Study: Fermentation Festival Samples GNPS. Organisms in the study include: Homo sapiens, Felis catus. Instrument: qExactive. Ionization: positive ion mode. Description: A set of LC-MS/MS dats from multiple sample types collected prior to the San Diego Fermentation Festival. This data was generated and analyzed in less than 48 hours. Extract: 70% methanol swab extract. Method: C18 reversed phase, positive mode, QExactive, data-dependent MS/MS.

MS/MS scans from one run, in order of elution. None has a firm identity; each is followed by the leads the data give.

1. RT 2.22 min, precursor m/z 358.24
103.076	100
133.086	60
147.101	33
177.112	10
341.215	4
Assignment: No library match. No formula scored well. By mass alone: 147.101 C7H15O3+, 133.086 C6H13O3+, 103.076 C5H11O2+.

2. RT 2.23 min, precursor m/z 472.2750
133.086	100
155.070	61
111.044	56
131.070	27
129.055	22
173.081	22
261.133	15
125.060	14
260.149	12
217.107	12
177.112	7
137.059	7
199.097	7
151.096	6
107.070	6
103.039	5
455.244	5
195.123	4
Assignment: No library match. No formula scored well. By mass alone: 151.096 C6H15O4+, 133.086 C6H13O3+, 131.070 C6H11O3+, 129.055 C6H9O3+, 125.060 C7H9O2+, 111.044 C6H7O2+, 107.070 C4H11O3+.

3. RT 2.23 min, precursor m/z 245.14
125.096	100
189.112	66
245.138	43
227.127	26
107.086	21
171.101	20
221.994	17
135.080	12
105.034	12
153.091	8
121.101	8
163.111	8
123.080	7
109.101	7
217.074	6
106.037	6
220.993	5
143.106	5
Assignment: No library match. No formula scored well. By mass alone: 171.101 C9H15O3+, 125.096 C8H13O+, 123.080 C8H11O+, 121.101 C9H13+, 109.101 C8H13+, 107.086 C8H11+.

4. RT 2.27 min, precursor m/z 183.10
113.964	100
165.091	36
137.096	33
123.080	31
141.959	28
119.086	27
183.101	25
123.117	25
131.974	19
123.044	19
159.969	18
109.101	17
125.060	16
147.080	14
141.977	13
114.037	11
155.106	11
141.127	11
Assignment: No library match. No formula scored well. By mass alone: 155.106 C9H15O2+, 137.096 C9H13O+, 125.060 C7H9O2+, 123.117 C9H15+, 123.080 C8H11O+, 123.044 C7H7O2+, 119.086 C9H11+, 109.101 C8H13+.

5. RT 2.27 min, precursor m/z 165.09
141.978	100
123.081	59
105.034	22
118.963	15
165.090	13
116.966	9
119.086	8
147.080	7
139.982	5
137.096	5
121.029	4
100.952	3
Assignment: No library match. No formula scored well. By mass alone: 123.081 C8H11O+, 119.086 C9H11+.

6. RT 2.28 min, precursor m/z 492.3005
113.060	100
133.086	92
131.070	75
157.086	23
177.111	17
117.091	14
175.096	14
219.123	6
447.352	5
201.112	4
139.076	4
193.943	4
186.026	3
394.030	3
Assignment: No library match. No formula scored well. By mass alone: 157.086 C8H13O3+, 133.086 C6H13O3+, 131.070 C6H11O3+, 117.091 C6H13O2+, 113.060 C6H9O2+.

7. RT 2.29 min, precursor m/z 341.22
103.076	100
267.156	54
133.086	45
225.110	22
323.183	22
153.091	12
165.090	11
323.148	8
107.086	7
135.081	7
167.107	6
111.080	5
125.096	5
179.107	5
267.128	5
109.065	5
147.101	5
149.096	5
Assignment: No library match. No formula scored well. By mass alone: 135.081 C9H11O+, 133.086 C6H13O3+, 125.096 C8H13O+, 111.080 C7H11O+, 107.086 C8H11+, 103.076 C5H11O2+.

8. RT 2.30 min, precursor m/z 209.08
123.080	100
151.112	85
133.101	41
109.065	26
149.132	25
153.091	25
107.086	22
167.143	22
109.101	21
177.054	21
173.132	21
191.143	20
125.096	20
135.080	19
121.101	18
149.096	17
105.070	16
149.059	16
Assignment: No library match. No formula scored well. By mass alone: 149.096 C10H13O+, 135.080 C9H11O+, 133.101 C10H13+, 125.096 C8H13O+, 123.080 C8H11O+, 121.101 C9H13+, 109.101 C8H13+, 109.065 C7H9O+, 107.086 C8H11+, 105.070 C8H9+.
